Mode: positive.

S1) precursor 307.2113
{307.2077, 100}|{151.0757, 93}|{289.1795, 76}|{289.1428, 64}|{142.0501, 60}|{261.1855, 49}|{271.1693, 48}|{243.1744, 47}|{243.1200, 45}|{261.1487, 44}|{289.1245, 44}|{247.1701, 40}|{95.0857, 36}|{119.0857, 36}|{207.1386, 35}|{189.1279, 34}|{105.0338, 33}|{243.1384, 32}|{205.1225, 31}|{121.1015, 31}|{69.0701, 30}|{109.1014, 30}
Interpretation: By mass alone: 121.1015 C9H13+, 95.0857 C7H11+, 69.0701 C5H9+. Retention 991 s.

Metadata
Instrument: Q Exactive HF
Sample metadata: extract: solid-phase extraction (HLB disk), acetonitrile/water 10:90; method: LC-HRMS Q Exactive HF, positive mode; material: river surface water; setting: river, Luxembourg monitoring
Study: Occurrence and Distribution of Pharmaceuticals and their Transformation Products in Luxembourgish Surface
